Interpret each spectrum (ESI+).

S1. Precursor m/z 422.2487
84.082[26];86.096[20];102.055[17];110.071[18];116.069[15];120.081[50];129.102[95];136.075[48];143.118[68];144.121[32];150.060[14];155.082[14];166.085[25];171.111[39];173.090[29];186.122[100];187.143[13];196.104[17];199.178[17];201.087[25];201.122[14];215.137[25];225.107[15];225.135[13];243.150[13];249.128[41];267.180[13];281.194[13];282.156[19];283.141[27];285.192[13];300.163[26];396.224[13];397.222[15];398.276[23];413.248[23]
Low-mass fragments fit 143.118 C7H15N2O+, 120.081 C8H10N+, 102.055 C4H8NO2+, 86.096 C5H12N+. No formula scored well. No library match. RT 3.4 min.

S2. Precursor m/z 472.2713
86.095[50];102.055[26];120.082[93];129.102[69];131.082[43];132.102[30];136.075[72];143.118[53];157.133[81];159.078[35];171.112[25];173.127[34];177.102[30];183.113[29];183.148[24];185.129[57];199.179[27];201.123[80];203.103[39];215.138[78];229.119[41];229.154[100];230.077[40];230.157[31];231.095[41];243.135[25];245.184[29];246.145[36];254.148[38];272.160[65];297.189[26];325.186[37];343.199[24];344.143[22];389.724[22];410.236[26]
Low-mass fragments fit 132.102 C6H14NO2+, 131.082 C5H11N2O2+, 102.055 C4H8NO2+. No formula scored well. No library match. RT 3.4 min.

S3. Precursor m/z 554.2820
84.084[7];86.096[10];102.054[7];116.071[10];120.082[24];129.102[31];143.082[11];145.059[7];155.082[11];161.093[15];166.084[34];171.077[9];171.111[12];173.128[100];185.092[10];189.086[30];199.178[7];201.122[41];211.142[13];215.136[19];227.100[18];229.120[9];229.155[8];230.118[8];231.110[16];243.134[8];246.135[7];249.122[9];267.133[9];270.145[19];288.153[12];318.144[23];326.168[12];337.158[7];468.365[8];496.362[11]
Ion C25H40N5O9+, likely [M+H]+ of C25H39N5O9; structure open. RT 3.5 min.
Annotated peaks: 86.096 C5H12N+ | 102.054 C4H8NO2+ | 116.071 C5H10NO2+ | 120.082 C8H10N+ | 129.102 C6H13N2O+ | 143.082 C6H11N2O2+ | 155.082 C7H11N2O2+ | 161.093 C6H13N2O3+ | 166.084 C7H10N4O+• | 171.077 C7H11N2O3+ | 173.128 C8H17N2O2+ | 185.092 C8H13N2O3+ | 211.142 C9H17N5O+• | 229.155 C11H21N2O3+ | 230.118 C14H16NO2+ | 243.134 C11H19N2O4+ | 246.135 C12H16N5O+ | 267.133 C13H19N2O4+ | 270.145 C12H20N3O4+ | 318.144 C16H20N3O4+ | 326.168 C10H24N5O7+

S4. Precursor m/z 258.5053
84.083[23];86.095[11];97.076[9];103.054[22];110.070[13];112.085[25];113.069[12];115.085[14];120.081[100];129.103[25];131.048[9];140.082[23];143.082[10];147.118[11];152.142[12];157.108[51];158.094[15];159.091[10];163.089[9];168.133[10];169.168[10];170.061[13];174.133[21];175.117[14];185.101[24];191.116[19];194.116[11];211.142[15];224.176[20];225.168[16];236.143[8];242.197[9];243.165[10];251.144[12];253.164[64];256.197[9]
No formula scored well. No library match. RT 3.5 min.

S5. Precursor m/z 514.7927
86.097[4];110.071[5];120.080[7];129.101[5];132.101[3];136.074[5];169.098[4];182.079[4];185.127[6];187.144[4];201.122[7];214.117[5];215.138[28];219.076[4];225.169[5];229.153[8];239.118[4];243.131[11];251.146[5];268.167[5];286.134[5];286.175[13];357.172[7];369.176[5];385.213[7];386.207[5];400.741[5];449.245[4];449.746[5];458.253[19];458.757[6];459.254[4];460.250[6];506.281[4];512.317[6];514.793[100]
Low-mass fragments fit 120.080 C8H10N+, 110.071 C5H8N3+, 86.097 C5H12N+. No formula scored well. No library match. RT 3.5 min.

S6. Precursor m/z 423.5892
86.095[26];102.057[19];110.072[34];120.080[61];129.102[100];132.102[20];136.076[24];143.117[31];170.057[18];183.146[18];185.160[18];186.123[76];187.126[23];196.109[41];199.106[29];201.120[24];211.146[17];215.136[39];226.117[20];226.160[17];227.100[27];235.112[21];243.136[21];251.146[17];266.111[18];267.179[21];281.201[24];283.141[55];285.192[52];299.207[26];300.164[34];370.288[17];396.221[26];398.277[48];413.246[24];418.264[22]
Low-mass fragments fit 136.076 C8H10NO+, 129.102 C6H13N2O+, 120.080 C8H10N+. No formula scored well. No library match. RT 3.5 min.

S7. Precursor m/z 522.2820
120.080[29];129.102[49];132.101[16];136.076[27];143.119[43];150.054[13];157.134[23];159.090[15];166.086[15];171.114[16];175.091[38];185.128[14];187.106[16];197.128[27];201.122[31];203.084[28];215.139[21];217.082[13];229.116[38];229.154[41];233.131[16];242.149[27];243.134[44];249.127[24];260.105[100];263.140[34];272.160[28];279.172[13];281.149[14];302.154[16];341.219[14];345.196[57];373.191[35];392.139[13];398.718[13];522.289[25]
Low-mass fragments fit 157.134 C8H17N2O+, 136.076 C8H10NO+, 129.102 C6H13N2O+. No formula scored well. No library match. RT 3.5 min.

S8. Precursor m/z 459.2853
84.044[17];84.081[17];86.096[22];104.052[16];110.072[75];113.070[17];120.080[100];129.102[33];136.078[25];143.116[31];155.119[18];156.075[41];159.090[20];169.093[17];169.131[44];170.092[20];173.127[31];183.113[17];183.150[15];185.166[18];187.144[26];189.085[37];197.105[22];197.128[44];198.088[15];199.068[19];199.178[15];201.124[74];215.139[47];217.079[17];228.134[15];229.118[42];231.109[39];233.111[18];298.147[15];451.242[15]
Low-mass fragments fit 170.092 C7H12N3O2+, 129.102 C6H13N2O+, 120.080 C8H10N+, 113.070 C5H9N2O+, 86.096 C5H12N+, 84.081 C5H10N+, 84.044 C4H6NO+. No formula scored well. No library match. RT 3.5 min.

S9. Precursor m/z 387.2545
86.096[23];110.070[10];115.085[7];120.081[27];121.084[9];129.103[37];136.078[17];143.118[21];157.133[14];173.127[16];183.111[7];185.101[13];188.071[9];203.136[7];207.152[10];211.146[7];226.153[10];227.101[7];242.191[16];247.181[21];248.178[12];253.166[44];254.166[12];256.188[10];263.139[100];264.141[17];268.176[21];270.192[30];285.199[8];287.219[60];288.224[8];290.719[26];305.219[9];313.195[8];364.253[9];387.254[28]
Low-mass fragments fit 157.133 C8H17N2O+, 143.118 C7H15N2O+, 129.103 C6H13N2O+, 120.081 C8H10N+, 86.096 C5H12N+. No formula scored well. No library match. RT 3.5 min.

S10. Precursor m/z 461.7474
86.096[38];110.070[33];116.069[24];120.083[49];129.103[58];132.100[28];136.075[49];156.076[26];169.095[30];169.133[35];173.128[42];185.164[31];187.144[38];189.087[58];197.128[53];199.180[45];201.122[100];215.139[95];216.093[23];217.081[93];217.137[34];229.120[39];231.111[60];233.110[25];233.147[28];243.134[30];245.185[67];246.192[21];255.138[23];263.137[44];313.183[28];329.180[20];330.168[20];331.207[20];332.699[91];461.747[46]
Low-mass fragments fit 156.076 C6H10N3O2+, 129.103 C6H13N2O+, 86.096 C5H12N+. No formula scored well. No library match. RT 3.5 min.

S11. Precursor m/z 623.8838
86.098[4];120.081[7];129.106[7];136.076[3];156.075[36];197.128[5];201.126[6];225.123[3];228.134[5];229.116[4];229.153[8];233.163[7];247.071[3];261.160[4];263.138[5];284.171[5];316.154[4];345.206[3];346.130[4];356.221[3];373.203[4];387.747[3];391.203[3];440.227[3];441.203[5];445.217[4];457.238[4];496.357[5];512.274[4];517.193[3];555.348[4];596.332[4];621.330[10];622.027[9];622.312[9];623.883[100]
Low-mass fragments fit 136.076 C8H10NO+, 120.081 C8H10N+. No formula scored well. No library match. RT 3.5 min.

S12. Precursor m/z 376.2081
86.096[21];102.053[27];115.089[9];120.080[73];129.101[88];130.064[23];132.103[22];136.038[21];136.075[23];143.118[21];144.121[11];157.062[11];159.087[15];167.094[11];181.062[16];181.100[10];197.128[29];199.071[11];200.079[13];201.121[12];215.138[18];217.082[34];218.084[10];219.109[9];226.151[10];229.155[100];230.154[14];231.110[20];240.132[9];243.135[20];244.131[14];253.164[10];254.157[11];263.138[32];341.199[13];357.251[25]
Low-mass fragments fit 143.118 C7H15N2O+, 130.064 C9H8N+, 120.080 C8H10N+, 86.096 C5H12N+. No formula scored well. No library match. RT 3.5 min.

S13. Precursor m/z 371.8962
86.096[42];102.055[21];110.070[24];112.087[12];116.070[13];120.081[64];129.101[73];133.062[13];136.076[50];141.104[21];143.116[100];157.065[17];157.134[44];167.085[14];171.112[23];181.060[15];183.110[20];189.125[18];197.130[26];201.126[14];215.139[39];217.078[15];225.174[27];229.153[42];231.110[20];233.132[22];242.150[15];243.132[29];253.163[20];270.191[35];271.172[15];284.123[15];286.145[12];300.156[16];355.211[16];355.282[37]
Low-mass fragments fit 157.134 C8H17N2O+, 136.076 C8H10NO+, 120.081 C8H10N+, 110.070 C5H8N3+, 102.055 C4H8NO2+, 86.096 C5H12N+. No formula scored well. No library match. RT 3.5 min.

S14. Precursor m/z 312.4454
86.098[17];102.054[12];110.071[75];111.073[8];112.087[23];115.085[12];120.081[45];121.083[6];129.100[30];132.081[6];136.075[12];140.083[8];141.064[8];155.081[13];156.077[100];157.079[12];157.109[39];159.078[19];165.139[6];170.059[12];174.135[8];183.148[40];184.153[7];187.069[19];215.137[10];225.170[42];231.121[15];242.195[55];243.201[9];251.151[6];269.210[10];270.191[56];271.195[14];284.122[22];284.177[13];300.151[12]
Low-mass fragments fit 110.071 C5H8N3+, 102.054 C4H8NO2+. No formula scored well. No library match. RT 3.5 min.

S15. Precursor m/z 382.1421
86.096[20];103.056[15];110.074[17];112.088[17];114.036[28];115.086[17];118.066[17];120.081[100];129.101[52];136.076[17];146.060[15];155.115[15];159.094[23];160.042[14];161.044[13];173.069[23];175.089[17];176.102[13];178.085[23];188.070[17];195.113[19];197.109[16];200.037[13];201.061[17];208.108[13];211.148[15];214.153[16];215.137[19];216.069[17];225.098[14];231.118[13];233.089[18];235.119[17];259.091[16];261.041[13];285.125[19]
Low-mass fragments fit 136.076 C8H10NO+, 120.081 C8H10N+, 115.086 C5H11N2O+, 86.096 C5H12N+. No formula scored well. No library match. RT 3.5 min.

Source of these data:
Organism or sample type: Homo sapiens
Instrument: maXis
This injection: material: sputum; extract: ethyl acetate and methanol; method: Bruker maXis Impact II, C18 reversed-phase LC-MS/MS; clinical group: cystic fibrosis
Data set: Longitudinal CF Sputum Samples
MassIVE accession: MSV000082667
